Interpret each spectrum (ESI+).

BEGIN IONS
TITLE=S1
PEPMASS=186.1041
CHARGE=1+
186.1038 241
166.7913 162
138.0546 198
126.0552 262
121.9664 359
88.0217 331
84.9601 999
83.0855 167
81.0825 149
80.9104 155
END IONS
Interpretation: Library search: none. Formula: undetermined. Small ions: 83.0855 C6H11+. It comes off at 3.1 min.

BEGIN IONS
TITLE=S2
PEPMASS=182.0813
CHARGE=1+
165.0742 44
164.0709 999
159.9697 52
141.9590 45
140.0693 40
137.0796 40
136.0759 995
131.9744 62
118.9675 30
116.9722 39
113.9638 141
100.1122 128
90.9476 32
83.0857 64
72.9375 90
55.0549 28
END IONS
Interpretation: C9H12NO3+; most likely C9H11NO3 as [M+H]+. No structure assigned. It comes off at 3.1 min.
Candidates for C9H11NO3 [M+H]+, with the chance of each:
- Tyrosine, NC(Cc1ccc(O)cc1)C(=O)O: 0.13
- none of these: 0.87
Peak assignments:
- 164.0709 = C9H10NO2+ loss of H2O
- 136.0759 = C8H10NO+ loss of CH2O2
- 83.0857 = C6H11+ loss of C3HNO3

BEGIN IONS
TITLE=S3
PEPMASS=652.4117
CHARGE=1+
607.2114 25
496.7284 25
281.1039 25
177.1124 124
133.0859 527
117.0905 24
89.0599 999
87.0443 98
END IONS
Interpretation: [M+NH4]+ of C28H58O15, probably HO-PEG14-OH, OCCOCCOCCOCCOCCOCCOCCOCCOCCOCCOCCOCCOCCOCCO. Likely class: Organooxygen compounds. It comes off at 3.1 min.
Candidates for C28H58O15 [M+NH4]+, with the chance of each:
- HO-PEG14-OH, OCCOCCOCCOCCOCCOCCOCCOCCOCCOCCOCCOCCOCCOCCO: 0.86
- none of these: 0.14
Peak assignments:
- 177.1124 = C8H17O4+ from *CCOCCOCCOCCO
- 133.0859 = C6H13O3+ from *CCOCCOCCO
- 89.0599 = C4H9O2+ from *CCOCCO
- 87.0443 = C4H7O2+

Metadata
Sample origin: Rattus norvegicus
MS platform: Q Exactive
Preparation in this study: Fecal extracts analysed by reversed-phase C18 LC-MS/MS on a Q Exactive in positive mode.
Sample metadata: setting: normal light-dark cycle; material: feces; treatment: prebiotic diet
Study: ONR Primary - Rat - fecal
